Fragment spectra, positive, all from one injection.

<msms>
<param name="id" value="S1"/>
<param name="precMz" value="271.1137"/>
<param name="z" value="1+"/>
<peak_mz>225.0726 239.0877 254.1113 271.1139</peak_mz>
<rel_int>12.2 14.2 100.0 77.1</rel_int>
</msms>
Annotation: Losses from the precursor: CH4O to 239.0877, C2H6O to 225.0726. Tentative formulas, best first: C17H19OS+, score 0.77; C11H20NaO6+, score 0.11. Under C17H19OS+: main product ions: 239.0877 C16H15S+, 225.0726 C15H13S+. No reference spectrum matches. Retention 10.1 min.

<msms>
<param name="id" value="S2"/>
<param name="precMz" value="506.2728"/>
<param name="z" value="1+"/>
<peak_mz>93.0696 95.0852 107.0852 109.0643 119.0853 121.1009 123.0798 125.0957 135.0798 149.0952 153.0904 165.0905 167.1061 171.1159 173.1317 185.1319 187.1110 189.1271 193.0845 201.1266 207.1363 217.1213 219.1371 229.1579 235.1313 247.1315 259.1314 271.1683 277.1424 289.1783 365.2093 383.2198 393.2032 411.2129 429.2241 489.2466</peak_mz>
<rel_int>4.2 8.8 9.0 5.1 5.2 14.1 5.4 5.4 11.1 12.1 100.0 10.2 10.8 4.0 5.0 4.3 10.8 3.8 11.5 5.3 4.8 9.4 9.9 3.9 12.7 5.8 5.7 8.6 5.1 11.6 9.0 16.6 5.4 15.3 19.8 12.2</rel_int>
<ann>"C7H9+" "C7H11+" "C8H11+" "C7H9O+" "C9H11+" "C9H13+" "C8H11O+" "C8H13O+" "C9H11O+" "C10H13O+" "C9H13O2+" "C10H13O2+" "C10H15O2+" "" "C13H17+" "C14H17+" "C13H15O+" "" "C11H13O3+" "C14H17O+" "C13H19O2+" "C14H17O2+" "C14H19O2+" "" "C14H19O3+" "C15H19O3+" "C16H19O3+" "C18H23O2+" "C16H21O4+" "C18H25O3+" "C24H29O3+" "C24H31O4+" "C25H29O4+" "" "C25H33O6+" "C27H37O8+"</ann>
</msms>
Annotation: Best ion formula, uncertain: C27H40NO8+. Retention 9.9 min.

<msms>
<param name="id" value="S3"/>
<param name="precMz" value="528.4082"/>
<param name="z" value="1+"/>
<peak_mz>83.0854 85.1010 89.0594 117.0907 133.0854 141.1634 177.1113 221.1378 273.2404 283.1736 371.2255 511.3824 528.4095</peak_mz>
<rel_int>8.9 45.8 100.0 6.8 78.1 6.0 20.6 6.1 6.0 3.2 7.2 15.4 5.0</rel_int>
<ann>"C6H11+" "C6H13+" "C4H9O2+" "C6H13O2+" "C6H13O3+" "C10H21+" "C8H17O4+" "C10H21O5+" "C16H33O3+" "" "C16H35O9+" "C26H55O9+" "C26H58NO9+ (precursor)"</ann>
</msms>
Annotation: [M+NH4]+ of C26H54O9; a weak lead is CCCCCCCCCCOCCOCCOCCOCCOCCOCCOCCOCCO or something close to it. Likely class: Organooxygen compounds. Retention 10.1 min.
Ranked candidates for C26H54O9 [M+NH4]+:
  CCCCCCCCCCOCCOCCOCCOCCOCCOCCOCCOCCO 0.69
  other 0.31

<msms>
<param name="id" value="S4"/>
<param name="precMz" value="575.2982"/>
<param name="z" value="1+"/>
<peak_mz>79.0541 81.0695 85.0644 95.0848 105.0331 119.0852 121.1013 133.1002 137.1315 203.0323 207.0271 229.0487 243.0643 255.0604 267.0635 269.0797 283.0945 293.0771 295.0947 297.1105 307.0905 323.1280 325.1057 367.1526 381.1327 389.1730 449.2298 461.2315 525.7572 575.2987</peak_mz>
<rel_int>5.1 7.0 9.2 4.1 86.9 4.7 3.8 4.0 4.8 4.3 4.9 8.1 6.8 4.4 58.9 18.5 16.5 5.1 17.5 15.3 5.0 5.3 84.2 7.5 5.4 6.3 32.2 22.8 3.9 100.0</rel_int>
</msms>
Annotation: Tentative formulas, best first: C35H43O7+, score 0.71. Under C35H43O7+: peaks explained: 461.2315 C29H33O5+, 449.2298 C28H33O5+, 389.1730 C25H25O4+, 381.1327 C22H21O6+, 367.1526 C22H23O5+, 325.1057 C19H17O5+, 297.1105 C18H17O4+, 295.0947 C18H15O4+, 283.0945 C17H15O4+, 269.0797 C16H13O4+, 267.0635 C16H11O4+, 243.0643 C14H11O4+, 229.0487 C13H9O4+, 207.0271 C10H7O5+, 203.0323 C11H7O4+, 137.1315 C10H17+, 133.1002 C10H13+, 121.1013 C9H13+, 119.0852 C9H11+, 105.0331 C7H5O+, 95.0848 C7H11+, 85.0644 C5H9O+, 81.0695 C6H9+, 79.0541 C6H7+. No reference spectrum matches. Retention 9.8 min.

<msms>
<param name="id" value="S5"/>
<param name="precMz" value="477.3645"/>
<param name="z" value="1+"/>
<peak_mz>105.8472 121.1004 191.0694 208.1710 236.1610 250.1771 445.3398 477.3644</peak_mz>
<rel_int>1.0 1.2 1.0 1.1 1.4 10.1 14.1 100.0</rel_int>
<ann>"" "C9H13+" "C11H11O3+" "" "C12H23NNaO2+" "C13H25NNaO2+" "C25H46N2NaO3+" "C26H50N2NaO4+ (precursor)"</ann>
</msms>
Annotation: Best ion formula, uncertain: C26H50N2NaO4+. Retention 10.0 min.

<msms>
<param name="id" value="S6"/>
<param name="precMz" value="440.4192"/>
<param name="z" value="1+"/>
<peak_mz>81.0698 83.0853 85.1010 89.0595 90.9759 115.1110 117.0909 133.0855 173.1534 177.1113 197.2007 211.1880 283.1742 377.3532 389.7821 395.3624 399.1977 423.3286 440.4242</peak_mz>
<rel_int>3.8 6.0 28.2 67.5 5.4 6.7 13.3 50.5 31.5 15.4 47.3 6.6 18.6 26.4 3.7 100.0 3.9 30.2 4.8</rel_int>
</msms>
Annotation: Losses from the precursor: C2H7N to 395.3624. Low-mass fragments fit 173.1534 C10H21O2+, 133.0855 C6H13O3+, 117.0909 C6H13O2+, 115.1110 C7H15O+, 89.0595 C4H9O2+, 85.1010 C6H13+, 83.0853 C6H11+. Commonly read as 133.0855 (polyethylene glycol unit), 89.0595 (polyethylene glycol unit), though other structures fit. No formula scored well. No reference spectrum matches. Retention 10.0 min.

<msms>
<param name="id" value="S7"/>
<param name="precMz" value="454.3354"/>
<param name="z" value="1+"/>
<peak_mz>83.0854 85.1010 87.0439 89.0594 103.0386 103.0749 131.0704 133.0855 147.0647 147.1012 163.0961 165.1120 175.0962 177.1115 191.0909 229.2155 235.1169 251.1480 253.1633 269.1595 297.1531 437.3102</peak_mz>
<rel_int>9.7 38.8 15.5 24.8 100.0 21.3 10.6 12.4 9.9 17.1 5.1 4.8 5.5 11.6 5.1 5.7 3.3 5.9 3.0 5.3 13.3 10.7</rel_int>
<ann>"C6H11+" "C6H13+" "C4H7O2+" "C4H9O2+" "C4H7O3+" "C5H11O2+" "C6H11O3+" "C6H13O3+" "C6H11O4+" "C7H15O3+" "C7H15O4+" "C7H17O4+" "C8H15O4+" "C8H17O4+" "C8H15O5+" "C14H29O2+" "" "C11H23O6+" "" "" "C12H25O8+" "C22H45O8+"</ann>
</msms>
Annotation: [M+NH4]+ of C22H44O8; a weak lead is CCCCCCCCCCOCCOCCOCCOCCOCCOCC(=O)O or something close to it. Likely class: Carboxylic acids and derivatives. Retention 10.1 min.
Ranked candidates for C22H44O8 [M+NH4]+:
  CCCCCCCCCCOCCOCCOCCOCCOCCOCC(=O)O 0.55
  other 0.45

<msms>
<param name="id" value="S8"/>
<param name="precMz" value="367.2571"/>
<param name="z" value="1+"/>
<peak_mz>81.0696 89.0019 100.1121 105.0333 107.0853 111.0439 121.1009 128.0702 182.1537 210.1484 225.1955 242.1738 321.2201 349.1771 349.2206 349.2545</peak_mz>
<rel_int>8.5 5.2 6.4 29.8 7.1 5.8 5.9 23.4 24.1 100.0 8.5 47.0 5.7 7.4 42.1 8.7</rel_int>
<ann>"C6H9+" "" "C6H14N+" "C7H5O+" "C8H11+" "C6H7O2+" "C9H13+" "C6H10NO2+" "C11H20NO+" "C12H20NO2+" "C13H25N2O+" "C13H24NO3+" "" "" "" ""</ann>
</msms>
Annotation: Best ion formula, uncertain: C20H35N2O4+. Retention 9.9 min.
Ranked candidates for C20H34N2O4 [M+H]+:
  CCCCCCC1CCC2(NC(=O)NC2=O)C1CCCCCCC(=O)O 0.38
  other 0.62

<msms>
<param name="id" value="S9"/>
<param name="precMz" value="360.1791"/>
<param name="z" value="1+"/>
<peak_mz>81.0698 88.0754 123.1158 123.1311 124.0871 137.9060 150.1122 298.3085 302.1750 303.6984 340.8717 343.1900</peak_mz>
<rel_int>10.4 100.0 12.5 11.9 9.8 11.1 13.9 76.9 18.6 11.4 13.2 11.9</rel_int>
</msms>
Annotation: Low-mass fragments fit 150.1122 C6H16NO3+, 123.1158 C9H15+, 88.0754 C4H10NO+, 81.0698 C6H9+. No formula scored well. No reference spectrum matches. Retention 9.9 min.

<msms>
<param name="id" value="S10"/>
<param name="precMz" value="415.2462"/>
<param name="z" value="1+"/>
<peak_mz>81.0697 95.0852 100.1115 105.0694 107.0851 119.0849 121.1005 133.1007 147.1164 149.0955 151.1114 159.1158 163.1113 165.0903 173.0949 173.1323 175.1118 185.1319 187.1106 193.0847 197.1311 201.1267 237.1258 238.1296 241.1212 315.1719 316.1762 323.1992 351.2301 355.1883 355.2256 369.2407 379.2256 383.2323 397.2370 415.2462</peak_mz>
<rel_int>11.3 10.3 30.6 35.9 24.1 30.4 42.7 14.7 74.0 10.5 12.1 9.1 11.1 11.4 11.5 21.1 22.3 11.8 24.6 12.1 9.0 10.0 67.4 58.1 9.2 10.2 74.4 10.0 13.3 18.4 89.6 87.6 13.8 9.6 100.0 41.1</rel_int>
<ann>"C6H9+" "C7H11+" "" "C8H9+" "C8H11+" "C9H11+" "C9H13+" "C10H13+" "C11H15+" "C10H13O+" "C10H15O+" "C12H15+" "C11H15O+" "C10H13O2+" "C12H13O+" "C13H17+" "C12H15O+" "C14H17+" "C13H15O+" "C11H13O3+" "C15H17+" "C14H17O+" "C17H17O+" "" "C16H17O2+" "C23H23O+" "" "C22H27O2+" "C24H31O2+" "C22H27O4+" "C23H31O3+" "C24H33O3+" "C25H31O3+" "" "C25H33O4+" "C25H35O5+ (precursor)"</ann>
</msms>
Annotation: C25H35O5+; most likely C25H34O5 as [M+H]+. No structure assigned. Retention 9.7 min.

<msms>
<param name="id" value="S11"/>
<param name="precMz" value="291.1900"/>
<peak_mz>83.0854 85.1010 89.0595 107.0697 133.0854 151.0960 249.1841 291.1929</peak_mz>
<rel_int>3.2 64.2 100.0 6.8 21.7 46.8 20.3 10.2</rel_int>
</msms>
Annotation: Low-mass fragments fit 151.0960 C6H15O4+, 133.0854 C6H13O3+, 107.0697 C4H11O3+, 89.0595 C4H9O2+, 85.1010 C6H13+. Commonly read as 133.0854 (polyethylene glycol unit), 89.0595 (polyethylene glycol unit), though other structures fit. No formula scored well. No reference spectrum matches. Retention 10.1 min.

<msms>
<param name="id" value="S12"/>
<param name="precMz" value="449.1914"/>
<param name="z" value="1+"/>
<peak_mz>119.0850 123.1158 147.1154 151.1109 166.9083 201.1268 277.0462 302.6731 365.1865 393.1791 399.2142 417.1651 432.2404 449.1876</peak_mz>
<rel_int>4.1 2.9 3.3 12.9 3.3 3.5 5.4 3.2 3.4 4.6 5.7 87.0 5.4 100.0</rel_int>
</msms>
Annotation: Losses from the precursor: CH4O to 417.1651. Low-mass fragments fit 151.1109 C10H15O+. No formula scored well. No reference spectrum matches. Retention 9.7 min.

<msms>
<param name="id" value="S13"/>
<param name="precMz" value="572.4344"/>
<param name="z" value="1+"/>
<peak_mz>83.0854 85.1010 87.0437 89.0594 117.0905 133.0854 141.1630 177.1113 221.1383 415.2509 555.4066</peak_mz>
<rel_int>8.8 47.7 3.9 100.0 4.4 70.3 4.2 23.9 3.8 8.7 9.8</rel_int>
<ann>"C6H11+" "C6H13+" "" "C4H9O2+" "C6H13O2+" "C6H13O3+" "C10H21+" "C8H17O4+" "" "C18H39O10+" "C28H59O10+"</ann>
</msms>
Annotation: [M+NH4]+ of C28H58O10; a weak lead is CCCCCCCCCCOCCOCCOCCOCCOCCOCCOCCOCCOCCO or something close to it. Likely class: Organooxygen compounds. Retention 10.0 min.
Ranked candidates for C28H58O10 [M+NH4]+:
  CCCCCCCCCCOCCOCCOCCOCCOCCOCCOCCOCCOCCO 0.51
  CC(C)CCCCCCCOCCOCCOCCOCCOCCOCCOCCOCCOCCO 0.04
  other 0.45

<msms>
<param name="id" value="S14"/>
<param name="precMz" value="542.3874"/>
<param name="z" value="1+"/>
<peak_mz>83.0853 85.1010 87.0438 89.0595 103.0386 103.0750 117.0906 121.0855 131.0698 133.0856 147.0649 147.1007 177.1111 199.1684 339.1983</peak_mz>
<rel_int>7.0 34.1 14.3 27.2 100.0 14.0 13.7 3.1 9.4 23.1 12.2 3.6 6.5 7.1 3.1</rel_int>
<ann>"C6H11+" "C6H13+" "C4H7O2+" "C4H9O2+" "C4H7O3+" "C5H11O2+" "C6H13O2+" "" "C6H11O3+" "C6H13O3+" "C6H11O4+" "" "C8H17O4+" "C12H23O2+" ""</ann>
</msms>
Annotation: [M+NH4]+ of C26H52O10; a weak lead is CCCCCCCCCCOCCOCCOCCOCCOCCOCCOCCOCC(=O)O or something close to it. Retention 10.1 min.
Ranked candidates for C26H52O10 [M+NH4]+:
  CCCCCCCCCCOCCOCCOCCOCCOCCOCCOCCOCC(=O)O 0.58
  other 0.42

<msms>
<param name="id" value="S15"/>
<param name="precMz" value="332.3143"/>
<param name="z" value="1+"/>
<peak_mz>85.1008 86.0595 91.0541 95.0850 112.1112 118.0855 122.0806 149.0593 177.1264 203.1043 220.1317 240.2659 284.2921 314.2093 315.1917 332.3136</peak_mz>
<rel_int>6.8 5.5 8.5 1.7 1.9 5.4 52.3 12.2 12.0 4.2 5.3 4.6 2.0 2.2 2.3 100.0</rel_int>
<ann>"C6H13+" "C4H8NO+" "C7H7+" "" "" "C5H12NO2+" "C4H12NO3+" "" "" "" "" "" "" "" "" "C19H42NO3+ (precursor)"</ann>
</msms>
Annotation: Best ion formula, uncertain: C19H42NO3+. A better scan would help confirm this. Retention 10.0 min.
Ranked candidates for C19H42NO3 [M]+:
  CCCCCCCCCCCCCCC[N+](O)(CCO)CCO (in silico) 0.10
  other 0.90

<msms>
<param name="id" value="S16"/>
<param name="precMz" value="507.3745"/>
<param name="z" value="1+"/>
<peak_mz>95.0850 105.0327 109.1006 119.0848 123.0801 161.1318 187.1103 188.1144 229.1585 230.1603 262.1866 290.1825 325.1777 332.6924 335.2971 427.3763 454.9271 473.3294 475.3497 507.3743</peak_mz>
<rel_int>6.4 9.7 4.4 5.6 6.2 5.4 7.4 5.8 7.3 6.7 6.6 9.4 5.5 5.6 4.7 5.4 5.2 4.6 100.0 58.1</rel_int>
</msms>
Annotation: Losses from the precursor: CH4O to 475.3497. Low-mass fragments fit 161.1318 C12H17+, 123.0801 C8H11O+, 119.0848 C9H11+, 95.0850 C7H11+. No formula scored well. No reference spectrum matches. Retention 9.9 min.

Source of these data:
Source given for the study: environmental samples
MS platform: Q Exactive
Setting: Amazon rain-forest soil
Material: soil dissolved organic matter
Method: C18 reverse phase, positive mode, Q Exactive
Extract: solid phase extraction (PPL), methanol
Title: Soil DOM
